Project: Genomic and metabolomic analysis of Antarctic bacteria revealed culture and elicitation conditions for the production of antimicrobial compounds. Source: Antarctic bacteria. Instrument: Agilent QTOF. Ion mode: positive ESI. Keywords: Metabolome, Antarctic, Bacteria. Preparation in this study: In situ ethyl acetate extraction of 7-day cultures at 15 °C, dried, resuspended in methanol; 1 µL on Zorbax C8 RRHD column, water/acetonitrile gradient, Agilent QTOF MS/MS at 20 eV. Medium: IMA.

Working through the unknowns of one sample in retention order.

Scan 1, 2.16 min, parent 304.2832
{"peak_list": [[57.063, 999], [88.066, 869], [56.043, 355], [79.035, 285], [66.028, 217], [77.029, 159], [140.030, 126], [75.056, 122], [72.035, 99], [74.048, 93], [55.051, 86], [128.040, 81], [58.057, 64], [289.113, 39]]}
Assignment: Ion formula probably C17H38NO3+. Another ion of the same compound would help confirm this. Some main peaks are unassigned, so the spectrum may be mixed.

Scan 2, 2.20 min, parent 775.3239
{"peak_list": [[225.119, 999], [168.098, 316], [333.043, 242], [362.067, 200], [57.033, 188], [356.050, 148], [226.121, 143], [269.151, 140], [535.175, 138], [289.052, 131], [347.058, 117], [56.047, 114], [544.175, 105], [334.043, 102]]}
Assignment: Low-mass fragments fit 57.033 C3H5O+.

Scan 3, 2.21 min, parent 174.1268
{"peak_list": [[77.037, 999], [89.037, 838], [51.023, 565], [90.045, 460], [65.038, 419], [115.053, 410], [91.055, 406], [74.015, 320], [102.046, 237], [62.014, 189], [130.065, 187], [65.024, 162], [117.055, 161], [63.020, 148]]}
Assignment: [M+H]+ of C12H15N; best candidate, uncertain: 2,2,4-Trimethyl-1,2-dihydroquinoline, CC1=CC(C)(C)Nc2ccccc21. Estimated probability 0.55.
Peak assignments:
  51.023: C4H3+
  65.038: C5H5+
  77.037: C6H5+ (loss of C6H11N)
  89.037: C7H5+ (loss of C5H11N)
  91.055: C7H7+ (loss of C5H9N)
  115.053: C9H7+ (loss of C3H9N)
  130.065: C9H8N+ (loss of C3H8)
Ranked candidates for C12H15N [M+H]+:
  2,2,4-Trimethyl-1,2-dihydroquinoline, CC1=CC(C)(C)Nc2ccccc21: 0.55
  something else: 0.45

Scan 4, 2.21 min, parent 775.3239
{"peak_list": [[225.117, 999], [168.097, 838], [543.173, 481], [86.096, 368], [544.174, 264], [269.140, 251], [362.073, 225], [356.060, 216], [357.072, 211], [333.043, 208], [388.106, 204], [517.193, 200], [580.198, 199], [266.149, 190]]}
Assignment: Low-mass fragments fit 86.096 C5H12N+. Often a marker: 86.096 (leucine or isoleucine immonium); isomers are possible.

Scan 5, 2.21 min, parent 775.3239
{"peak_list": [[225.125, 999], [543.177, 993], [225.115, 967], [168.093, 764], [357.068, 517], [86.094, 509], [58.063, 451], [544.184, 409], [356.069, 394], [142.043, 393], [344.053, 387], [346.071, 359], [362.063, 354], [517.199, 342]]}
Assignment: Low-mass fragments fit 58.063 C3H8N+.

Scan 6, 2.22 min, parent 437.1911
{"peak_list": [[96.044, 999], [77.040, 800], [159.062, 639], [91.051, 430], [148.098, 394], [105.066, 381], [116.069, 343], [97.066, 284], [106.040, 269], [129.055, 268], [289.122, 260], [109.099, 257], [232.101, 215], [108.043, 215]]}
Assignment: Ion formula probably C24H30NaO6+. This scan alone may not settle the call.

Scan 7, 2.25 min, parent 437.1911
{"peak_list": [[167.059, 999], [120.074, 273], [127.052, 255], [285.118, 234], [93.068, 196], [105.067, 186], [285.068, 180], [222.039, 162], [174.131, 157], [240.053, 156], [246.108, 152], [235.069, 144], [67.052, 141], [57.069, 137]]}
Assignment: Ion formula probably C24H30NaO6+. This scan alone may not settle the call. Some main peaks are unassigned, so the spectrum may be mixed.

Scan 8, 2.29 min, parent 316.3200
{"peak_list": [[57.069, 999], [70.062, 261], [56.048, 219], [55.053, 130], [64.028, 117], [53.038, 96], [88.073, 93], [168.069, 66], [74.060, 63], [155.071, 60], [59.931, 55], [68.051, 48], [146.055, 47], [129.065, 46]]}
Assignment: Tentatively 2-[2-hydroxyethyl(pentadecyl)amino]ethanol, CCCCCCCCCCCCCCCN(CCO)CCO or a related isomer (C19H41NO2, [M+H]+). Estimated probability 0.52.
Peak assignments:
  53.038: C4H5+
  55.053: C4H7+
  56.048: C3H6N+
  57.069: C4H9+
  68.051: C4H6N+
  74.060: C3H8NO+
Ranked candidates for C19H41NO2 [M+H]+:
  2-[2-hydroxyethyl(pentadecyl)amino]ethanol, CCCCCCCCCCCCCCCN(CCO)CCO: 0.52
  something else: 0.48

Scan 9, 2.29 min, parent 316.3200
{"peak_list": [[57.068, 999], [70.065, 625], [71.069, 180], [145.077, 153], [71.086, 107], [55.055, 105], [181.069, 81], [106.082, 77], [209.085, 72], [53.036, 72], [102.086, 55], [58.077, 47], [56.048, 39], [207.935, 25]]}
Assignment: Tentatively 2-[2-hydroxyethyl(pentadecyl)amino]ethanol, CCCCCCCCCCCCCCCN(CCO)CCO or a related isomer (C19H41NO2, [M+H]+). This scan alone may not settle the call. Estimated probability 0.51.
Peak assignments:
  55.055: C4H7+
  57.068: C4H9+
  70.065: C4H8N+
  71.086: C5H11+
Ranked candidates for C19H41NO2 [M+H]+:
  2-[2-hydroxyethyl(pentadecyl)amino]ethanol, CCCCCCCCCCCCCCCN(CCO)CCO: 0.51
  something else: 0.49

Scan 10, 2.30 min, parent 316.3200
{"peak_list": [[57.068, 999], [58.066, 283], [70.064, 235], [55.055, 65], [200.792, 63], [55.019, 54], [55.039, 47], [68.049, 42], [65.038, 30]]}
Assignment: Ion formula C19H42NO2+; adduct and structure open. Some main peaks are unassigned, so the spectrum may be mixed.

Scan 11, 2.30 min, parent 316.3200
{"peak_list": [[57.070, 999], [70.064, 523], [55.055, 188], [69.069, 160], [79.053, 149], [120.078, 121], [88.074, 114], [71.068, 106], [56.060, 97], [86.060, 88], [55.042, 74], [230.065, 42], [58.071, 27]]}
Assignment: Likely formula C19H41NO2 ([M+H]+, ion C19H42NO2+). Estimated probability 0.73.
Peak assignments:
  55.055: C4H7+
  57.070: C4H9+
  69.069: C5H9+
  70.064: C4H8N+
  79.053: C6H7+
  86.060: C4H8NO+
  88.074: C4H10NO+
Ranked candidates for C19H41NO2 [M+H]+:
  2-[2-hydroxyethyl(pentadecyl)amino]ethanol, CCCCCCCCCCCCCCCN(CCO)CCO: 0.10
  something else: 0.90

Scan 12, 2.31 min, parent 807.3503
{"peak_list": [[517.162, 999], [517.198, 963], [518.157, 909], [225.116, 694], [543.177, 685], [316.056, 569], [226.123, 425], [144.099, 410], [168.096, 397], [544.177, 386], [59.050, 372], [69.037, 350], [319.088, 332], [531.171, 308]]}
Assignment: Low-mass fragments fit 59.050 C3H7O+.

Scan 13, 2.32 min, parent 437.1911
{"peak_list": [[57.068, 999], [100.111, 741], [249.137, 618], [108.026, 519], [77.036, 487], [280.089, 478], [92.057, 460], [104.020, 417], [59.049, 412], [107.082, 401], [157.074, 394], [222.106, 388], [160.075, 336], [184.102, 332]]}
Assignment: Ion formula probably C24H30NaO6+. This scan alone may not settle the call. Some main peaks are unassigned, so the spectrum may be mixed.

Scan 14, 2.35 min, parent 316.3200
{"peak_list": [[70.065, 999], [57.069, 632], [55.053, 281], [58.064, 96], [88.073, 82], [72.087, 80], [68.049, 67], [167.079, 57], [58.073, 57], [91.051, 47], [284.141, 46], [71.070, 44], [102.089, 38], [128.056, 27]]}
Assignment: Tentatively 2-[2-hydroxyethyl(pentadecyl)amino]ethanol, CCCCCCCCCCCCCCCN(CCO)CCO or a related isomer (C19H41NO2, [M+H]+). Estimated probability 0.55.
Peak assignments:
  55.053: C4H7+
  57.069: C4H9+
  58.064: C3H8N+
  68.049: C4H6N+
  70.065: C4H8N+
Ranked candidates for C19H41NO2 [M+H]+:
  2-[2-hydroxyethyl(pentadecyl)amino]ethanol, CCCCCCCCCCCCCCCN(CCO)CCO: 0.55
  something else: 0.45

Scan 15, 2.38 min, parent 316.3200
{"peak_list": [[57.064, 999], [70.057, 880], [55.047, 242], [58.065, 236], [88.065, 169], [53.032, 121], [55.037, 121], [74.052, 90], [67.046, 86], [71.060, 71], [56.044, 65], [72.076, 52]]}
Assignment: Ion formula C19H42NO2+; adduct and structure open. This scan alone may not settle the call. Some main peaks are unassigned, so the spectrum may be mixed.

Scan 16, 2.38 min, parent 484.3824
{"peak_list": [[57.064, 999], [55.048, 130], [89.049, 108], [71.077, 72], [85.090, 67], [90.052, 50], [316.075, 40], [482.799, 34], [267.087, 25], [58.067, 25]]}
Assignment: Ion formula C24H54NO8+; adduct and structure open. This scan alone may not settle the call. Some main peaks are unassigned, so the spectrum may be mixed.

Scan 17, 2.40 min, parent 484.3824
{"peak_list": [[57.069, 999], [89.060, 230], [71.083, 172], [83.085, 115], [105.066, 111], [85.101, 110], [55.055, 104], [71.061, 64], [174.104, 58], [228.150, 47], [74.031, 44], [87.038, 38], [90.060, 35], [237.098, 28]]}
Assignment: Likely formula C24H50O8 ([M+NH4]+, ion C24H54NO8+). Likely class: Organooxygen compounds. Estimated probability 0.88.
Peak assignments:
  55.055: C4H7+
  57.069: C4H9+
  83.085: C6H11+
  85.101: C6H13+
  89.060: C4H9O2+
Ranked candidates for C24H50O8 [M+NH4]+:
  CCCCCCCCCCOCCOCCOCCOCCOCCOCCOCCO: 0.50
  CC(C)CCCCCCCOCCOCCOCCOCCOCCOCCOCCO: 0.05
  CCCCCCCCOCCOCCOCCOCCOCCOCCOCCOCC: 0.04
  something else: 0.41

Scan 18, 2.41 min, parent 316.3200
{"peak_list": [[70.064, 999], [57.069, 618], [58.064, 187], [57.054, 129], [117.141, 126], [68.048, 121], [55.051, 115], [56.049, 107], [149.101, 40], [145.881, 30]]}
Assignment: Tentatively 2-[2-hydroxyethyl(pentadecyl)amino]ethanol, CCCCCCCCCCCCCCCN(CCO)CCO or a related isomer (C19H41NO2, [M+H]+). Estimated probability 0.54.
Peak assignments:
  56.049: C3H6N+
  57.069: C4H9+
  58.064: C3H8N+
  68.048: C4H6N+
  70.064: C4H8N+
Ranked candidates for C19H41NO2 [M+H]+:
  2-[2-hydroxyethyl(pentadecyl)amino]ethanol, CCCCCCCCCCCCCCCN(CCO)CCO: 0.54
  something else: 0.46

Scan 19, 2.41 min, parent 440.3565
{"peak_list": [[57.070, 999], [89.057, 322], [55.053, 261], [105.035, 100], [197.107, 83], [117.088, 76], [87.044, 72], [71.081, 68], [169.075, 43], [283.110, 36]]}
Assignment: Likely formula C22H46O7 ([M+NH4]+, ion C22H50NO7+). Likely class: Organooxygen compounds. Estimated probability 0.82.
Peak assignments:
  55.053: C4H7+
  57.070: C4H9+
  87.044: C4H7O2+
  105.035: C7H5O+
Ranked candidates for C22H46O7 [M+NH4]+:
  CCCCCCCCCCOCCOCCOCCOCCOCCOCCO: 0.50
  something else: 0.50

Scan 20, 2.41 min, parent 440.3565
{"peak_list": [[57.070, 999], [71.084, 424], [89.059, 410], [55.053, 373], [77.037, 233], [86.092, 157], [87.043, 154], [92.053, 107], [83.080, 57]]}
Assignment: Likely formula C22H46O7 ([M+NH4]+, ion C22H50NO7+). Estimated probability 0.82.
Peak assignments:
  55.053: C4H7+
  57.070: C4H9+
  71.084: C5H11+
  77.037: C6H5+
  87.043: C4H7O2+
  89.059: C4H9O2+
Ranked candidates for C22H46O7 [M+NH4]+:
  CCCCCCCCCCOCCOCCOCCOCCOCCOCCO: 0.50
  something else: 0.50

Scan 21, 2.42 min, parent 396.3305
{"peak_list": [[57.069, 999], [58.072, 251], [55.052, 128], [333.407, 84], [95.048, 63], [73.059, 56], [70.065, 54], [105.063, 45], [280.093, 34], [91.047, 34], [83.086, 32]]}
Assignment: Likely formula C20H42O6 ([M+NH4]+, ion C20H46NO6+). This scan alone may not settle the call. Estimated probability 0.71.
Peak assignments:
  57.069: C4H9+
  95.048: C6H7O+
Ranked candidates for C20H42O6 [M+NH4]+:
  2-[2-[2-[2-(2-decoxyethoxy)ethoxy]ethoxy]ethoxy]ethanol, CCCCCCCCCCOCCOCCOCCOCCOCCO: 0.27
  2-[2-[12-[2-(2-hydroxyethoxy)ethoxy]dodecoxy]ethoxy]ethanol, OCCOCCOCCCCCCCCCCCCOCCOCCO: 0.06
  something else: 0.67

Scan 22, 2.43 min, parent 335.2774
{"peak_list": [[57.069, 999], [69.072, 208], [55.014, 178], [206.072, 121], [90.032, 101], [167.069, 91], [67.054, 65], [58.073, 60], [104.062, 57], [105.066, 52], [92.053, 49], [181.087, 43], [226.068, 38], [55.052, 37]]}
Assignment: Likely formula C18H38O5 ([M+H]+, ion C18H39O5+). This scan alone may not settle the call. Estimated probability 0.92.
Peak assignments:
  57.069: C4H9+
  67.054: C5H7+
Ranked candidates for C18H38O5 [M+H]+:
  2-[2-[2-(2-decoxyethoxy)ethoxy]ethoxy]ethanol, CCCCCCCCCCOCCOCCOCCOCCO: 0.42
  2-[2-[2-[2-(3-methylnonoxy)ethoxy]ethoxy]ethoxy]ethanol, CCCCCCC(C)CCOCCOCCOCCOCCO: 0.05
  something else: 0.53

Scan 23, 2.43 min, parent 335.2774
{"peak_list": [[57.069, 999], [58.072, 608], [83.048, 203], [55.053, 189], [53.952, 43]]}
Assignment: Likely formula C18H38O5 ([M+H]+, ion C18H39O5+). This scan alone may not settle the call. Estimated probability 0.92.
Peak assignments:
  55.053: C4H7+
  57.069: C4H9+
  83.048: C5H7O+
Ranked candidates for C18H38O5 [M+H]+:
  2-[2-[2-(2-decoxyethoxy)ethoxy]ethoxy]ethanol, CCCCCCCCCCOCCOCCOCCOCCO: 0.42
  2-[2-[2-[2-(3-methylnonoxy)ethoxy]ethoxy]ethoxy]ethanol, CCCCCCC(C)CCOCCOCCOCCOCCO: 0.05
  something else: 0.53

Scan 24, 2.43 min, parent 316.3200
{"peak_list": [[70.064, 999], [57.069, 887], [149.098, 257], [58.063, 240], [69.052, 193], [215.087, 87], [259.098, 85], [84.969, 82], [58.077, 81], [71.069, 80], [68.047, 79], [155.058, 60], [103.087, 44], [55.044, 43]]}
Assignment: Ion formula C19H42NO2+; adduct and structure open. This scan alone may not settle the call. Estimated probability 0.98.
Peak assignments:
  57.069: C4H9+

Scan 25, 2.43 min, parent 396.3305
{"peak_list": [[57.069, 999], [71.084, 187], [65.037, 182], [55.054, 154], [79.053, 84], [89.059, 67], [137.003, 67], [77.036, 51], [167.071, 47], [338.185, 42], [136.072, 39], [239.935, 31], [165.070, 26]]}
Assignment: Ion formula probably C20H46NO6+. Estimated probability 0.68.
Peak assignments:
  55.054: C4H7+
  57.069: C4H9+
  65.037: C5H5+
  71.084: C5H11+
  79.053: C6H7+
  89.059: C4H9O2+
Ranked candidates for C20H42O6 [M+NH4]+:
  2-[2-[2-[2-(2-decoxyethoxy)ethoxy]ethoxy]ethoxy]ethanol, CCCCCCCCCCOCCOCCOCCOCCOCCO: 0.16
  CCCCC(CC)CCCOCCOCCOCCOCCOCCO: 0.06
  CCCCCCC(C)CCOCCOCCOCCOCCOCCO: 0.04
  something else: 0.74

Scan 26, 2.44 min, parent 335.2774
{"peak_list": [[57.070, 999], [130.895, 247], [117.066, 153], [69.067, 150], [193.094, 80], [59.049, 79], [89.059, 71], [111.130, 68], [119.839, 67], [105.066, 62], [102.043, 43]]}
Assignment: Likely formula C18H38O5 ([M+H]+, ion C18H39O5+). This scan alone may not settle the call. Estimated probability 0.92.
Peak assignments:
  57.070: C4H9+
  59.049: C3H7O+
Ranked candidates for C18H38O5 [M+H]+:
  2-[2-[2-(2-decoxyethoxy)ethoxy]ethoxy]ethanol, CCCCCCCCCCOCCOCCOCCOCCO: 0.42
  2-[2-[2-[2-(3-methylnonoxy)ethoxy]ethoxy]ethoxy]ethanol, CCCCCCC(C)CCOCCOCCOCCOCCO: 0.05
  something else: 0.53

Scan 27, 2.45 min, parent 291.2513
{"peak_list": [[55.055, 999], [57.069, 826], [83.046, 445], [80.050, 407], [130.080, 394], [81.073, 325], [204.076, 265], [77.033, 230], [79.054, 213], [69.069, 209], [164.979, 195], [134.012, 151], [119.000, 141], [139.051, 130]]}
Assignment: Ion formula probably C16H35O4+. This scan alone may not settle the call. Some main peaks are unassigned, so the spectrum may be mixed.

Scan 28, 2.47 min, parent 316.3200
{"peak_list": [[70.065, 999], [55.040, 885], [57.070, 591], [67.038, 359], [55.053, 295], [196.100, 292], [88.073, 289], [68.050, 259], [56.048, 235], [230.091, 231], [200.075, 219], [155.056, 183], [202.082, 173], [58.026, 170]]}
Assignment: Ion formula probably C19H42NO2+. Likely class: Fatty Acyls. Estimated probability 0.86.
Peak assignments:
  55.053: C4H7+
  56.048: C3H6N+
  57.070: C4H9+
  68.050: C4H6N+
  70.065: C4H8N+
Ranked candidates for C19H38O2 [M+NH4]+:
  Methyl stearate, CCCCCCCCCCCCCCCCCC(=O)OC: 0.23
  Isopropyl palmitate, CCCCCCCCCCCCCCCC(=O)OC(C)C: 0.10
  hexyl tridecanoate, CCCCCCCCCCCCC(=O)OCCCCCC: 0.07
  octyl undecanoate, CCCCCCCCCCC(=O)OCCCCCCCC: 0.06
  decyl nonanoate, CCCCCCCCCCOC(=O)CCCCCCCC: 0.03
  something else: 0.51

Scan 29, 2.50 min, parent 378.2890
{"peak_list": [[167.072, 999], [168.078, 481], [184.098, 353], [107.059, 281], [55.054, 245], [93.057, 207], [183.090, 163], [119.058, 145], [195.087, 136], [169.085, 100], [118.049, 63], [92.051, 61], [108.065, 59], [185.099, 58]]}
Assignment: Low-mass fragments fit 118.049 C4H8NO3+, 55.054 C4H7+.
